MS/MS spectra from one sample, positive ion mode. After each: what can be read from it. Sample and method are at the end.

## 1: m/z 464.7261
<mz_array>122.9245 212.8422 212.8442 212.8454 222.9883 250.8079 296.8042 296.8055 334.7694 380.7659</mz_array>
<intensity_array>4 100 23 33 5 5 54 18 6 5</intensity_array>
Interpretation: Likely inorganic or metal-containing ion.

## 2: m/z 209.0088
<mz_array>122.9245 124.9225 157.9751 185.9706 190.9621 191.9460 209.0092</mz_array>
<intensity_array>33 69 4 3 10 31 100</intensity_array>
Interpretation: Likely inorganic or metal-containing ion.

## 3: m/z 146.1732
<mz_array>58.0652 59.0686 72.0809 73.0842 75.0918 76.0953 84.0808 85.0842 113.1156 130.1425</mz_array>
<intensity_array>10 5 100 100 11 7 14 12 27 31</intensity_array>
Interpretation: Unknown.

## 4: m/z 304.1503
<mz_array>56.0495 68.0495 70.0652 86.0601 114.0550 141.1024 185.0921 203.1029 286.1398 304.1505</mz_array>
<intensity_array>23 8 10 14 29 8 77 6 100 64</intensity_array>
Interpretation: Likely Nicotianamine, NC(CCNC(CCN1CCC1C(=O)O)C(=O)O)C(=O)O (C12H21N3O6, [M+H]+).
Candidates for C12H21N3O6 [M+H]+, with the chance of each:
75% Nicotianamine, NC(CCNC(CCN1CCC1C(=O)O)C(=O)O)C(=O)O
25% none of these
Peak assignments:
56.0495 C3H6N+
68.0495 C4H6N+
70.0652 C4H8N+
86.0601 C4H8NO+
114.0550 C5H8NO2+ (*CN1CCC1C(=O)O)
141.1024 C7H13N2O+
185.0921 C8H13N2O3+
203.1029 C8H15N2O4+
286.1398 C12H20N3O5+ (H2O lost)
304.1505 precursor

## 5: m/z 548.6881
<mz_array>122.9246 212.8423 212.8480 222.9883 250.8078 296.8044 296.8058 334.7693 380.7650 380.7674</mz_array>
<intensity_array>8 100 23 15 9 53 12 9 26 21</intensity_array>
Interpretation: Likely inorganic or metal-containing ion.

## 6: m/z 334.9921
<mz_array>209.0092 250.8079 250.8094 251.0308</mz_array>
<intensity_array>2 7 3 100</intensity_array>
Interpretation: Tentative formulas, best first: C11H12ClN2O4S2+ (score 0.15, explains 74%).

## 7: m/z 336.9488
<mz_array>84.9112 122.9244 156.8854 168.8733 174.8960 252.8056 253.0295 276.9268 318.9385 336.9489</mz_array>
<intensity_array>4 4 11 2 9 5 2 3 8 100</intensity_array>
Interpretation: Likely inorganic or metal-containing ion.

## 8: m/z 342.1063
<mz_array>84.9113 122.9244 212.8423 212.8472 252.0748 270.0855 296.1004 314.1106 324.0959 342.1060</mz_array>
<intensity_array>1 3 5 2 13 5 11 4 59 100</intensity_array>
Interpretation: Tentative formulas, best first: C10H21N3O8P+ (score 0.66, explains 75%); C15H17N3NaO5+ (score 0.13, explains 75%). If right, neutral C10H20N3O8P, [M+H]+. Under C10H21N3O8P+: peaks explained: 324.0959 C10H19N3O7P+, 314.1106 C9H21N3O7P+, 296.1004 C9H19N3O6P+, 270.0855 C7H17N3O6P+, 252.0748 C7H15N3O5P+. Neutral losses: H2O to 324.0959, CH2O2 to 296.1004.

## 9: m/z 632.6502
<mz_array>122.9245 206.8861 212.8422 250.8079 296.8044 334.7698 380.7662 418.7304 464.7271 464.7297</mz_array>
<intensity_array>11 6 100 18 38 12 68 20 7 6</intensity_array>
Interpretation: Likely inorganic or metal-containing ion.

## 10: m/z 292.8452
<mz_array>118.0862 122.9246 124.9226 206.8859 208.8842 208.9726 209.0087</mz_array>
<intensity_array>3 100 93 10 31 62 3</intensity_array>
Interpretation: Likely inorganic or metal-containing ion.

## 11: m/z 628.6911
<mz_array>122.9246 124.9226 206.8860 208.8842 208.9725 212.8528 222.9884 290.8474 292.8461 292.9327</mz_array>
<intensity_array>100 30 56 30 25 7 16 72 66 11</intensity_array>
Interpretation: Likely inorganic or metal-containing ion.

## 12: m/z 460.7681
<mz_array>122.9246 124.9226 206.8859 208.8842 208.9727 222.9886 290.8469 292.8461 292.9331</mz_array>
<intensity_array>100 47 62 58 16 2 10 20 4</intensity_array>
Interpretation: Likely inorganic or metal-containing ion.

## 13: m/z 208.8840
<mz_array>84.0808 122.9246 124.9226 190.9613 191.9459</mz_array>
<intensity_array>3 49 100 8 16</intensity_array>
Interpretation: Likely inorganic or metal-containing ion.

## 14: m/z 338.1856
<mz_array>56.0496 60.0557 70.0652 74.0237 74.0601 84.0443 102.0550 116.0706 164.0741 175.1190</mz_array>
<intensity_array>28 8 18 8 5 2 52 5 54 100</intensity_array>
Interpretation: Low-mass fragments fit 102.0550 C4H8NO2+, 74.0601 C3H8NO+, 74.0237 C2H4NO2+, 70.0652 C4H8N+, 56.0496 C3H6N+. Commonly read as 70.0652 (proline immonium), though other structures fit.

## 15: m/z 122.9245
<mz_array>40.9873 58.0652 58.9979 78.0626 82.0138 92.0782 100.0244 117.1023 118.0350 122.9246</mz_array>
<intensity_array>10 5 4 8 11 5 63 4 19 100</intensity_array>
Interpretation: Unassigned.

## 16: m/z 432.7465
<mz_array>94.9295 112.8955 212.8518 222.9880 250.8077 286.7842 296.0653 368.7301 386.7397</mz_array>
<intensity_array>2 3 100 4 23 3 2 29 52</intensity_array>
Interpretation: Likely inorganic or metal-containing ion.

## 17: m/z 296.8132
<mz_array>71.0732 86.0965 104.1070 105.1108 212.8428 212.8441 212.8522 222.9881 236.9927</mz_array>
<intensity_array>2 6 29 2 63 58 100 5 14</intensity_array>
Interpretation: Likely inorganic or metal-containing ion.

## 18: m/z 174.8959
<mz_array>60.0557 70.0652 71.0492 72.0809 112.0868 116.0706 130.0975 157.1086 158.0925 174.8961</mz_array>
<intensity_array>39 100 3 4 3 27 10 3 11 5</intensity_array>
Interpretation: Unassigned.

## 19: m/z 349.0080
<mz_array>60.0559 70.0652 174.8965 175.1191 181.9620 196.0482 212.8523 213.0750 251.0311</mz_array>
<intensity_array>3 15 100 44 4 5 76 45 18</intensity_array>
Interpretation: Neutral losses: H3PO4 to 251.0311. Low-mass fragments fit 70.0652 C4H8N+.

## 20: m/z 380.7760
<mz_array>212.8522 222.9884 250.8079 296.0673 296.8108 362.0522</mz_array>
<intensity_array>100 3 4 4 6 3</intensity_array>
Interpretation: Likely inorganic or metal-containing ion.

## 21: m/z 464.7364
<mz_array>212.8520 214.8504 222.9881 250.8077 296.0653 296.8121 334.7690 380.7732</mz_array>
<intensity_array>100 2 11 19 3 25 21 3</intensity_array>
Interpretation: Likely inorganic or metal-containing ion.

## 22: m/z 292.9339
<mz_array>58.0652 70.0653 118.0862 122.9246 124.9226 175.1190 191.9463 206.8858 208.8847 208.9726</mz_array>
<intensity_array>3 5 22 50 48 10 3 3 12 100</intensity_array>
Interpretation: Likely inorganic or metal-containing ion.

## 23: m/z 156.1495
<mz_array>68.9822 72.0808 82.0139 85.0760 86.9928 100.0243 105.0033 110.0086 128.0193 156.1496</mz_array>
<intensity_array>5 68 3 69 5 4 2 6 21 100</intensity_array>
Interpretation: Tentative composition C8H18N3+. The call may need more than this one scan.
Peak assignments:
72.0808 C4H10N+ (C4H8N2 lost)
85.0760 C4H9N2+ (C4H9N lost)
156.1496 precursor

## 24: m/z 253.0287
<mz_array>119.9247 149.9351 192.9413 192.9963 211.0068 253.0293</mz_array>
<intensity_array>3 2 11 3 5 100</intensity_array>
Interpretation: Likely inorganic or metal-containing ion.

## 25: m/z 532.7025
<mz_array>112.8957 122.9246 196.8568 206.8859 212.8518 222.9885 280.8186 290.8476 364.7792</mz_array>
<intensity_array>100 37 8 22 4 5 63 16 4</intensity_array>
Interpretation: Likely inorganic or metal-containing ion.

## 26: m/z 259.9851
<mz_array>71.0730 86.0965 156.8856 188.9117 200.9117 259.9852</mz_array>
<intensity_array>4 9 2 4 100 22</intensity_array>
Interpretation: Likely inorganic or metal-containing ion.

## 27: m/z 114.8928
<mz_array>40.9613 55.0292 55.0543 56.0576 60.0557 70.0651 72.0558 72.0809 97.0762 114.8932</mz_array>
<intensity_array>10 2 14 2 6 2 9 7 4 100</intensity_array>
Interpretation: Unassigned.

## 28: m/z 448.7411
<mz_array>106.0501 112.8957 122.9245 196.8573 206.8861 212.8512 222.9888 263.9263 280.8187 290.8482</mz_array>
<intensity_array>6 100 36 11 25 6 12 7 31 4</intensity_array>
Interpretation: Likely inorganic or metal-containing ion.

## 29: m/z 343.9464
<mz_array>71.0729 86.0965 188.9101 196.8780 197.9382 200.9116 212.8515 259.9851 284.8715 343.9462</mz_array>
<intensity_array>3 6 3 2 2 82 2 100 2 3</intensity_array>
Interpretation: Likely inorganic or metal-containing ion.

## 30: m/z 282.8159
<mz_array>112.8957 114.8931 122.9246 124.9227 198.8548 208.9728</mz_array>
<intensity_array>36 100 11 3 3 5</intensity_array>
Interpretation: Likely inorganic or metal-containing ion.

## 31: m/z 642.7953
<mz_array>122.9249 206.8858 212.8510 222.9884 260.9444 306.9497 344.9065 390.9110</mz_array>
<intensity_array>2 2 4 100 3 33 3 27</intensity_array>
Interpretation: Likely inorganic or metal-containing ion.

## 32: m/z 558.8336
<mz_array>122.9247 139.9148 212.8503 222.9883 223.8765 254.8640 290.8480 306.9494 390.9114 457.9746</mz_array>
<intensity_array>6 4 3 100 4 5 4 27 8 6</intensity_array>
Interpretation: Likely inorganic or metal-containing ion.

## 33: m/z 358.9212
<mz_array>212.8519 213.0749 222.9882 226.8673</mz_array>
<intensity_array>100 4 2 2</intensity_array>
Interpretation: Likely inorganic or metal-containing ion.

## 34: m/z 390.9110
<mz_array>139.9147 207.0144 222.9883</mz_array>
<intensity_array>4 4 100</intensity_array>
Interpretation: Likely inorganic or metal-containing ion.
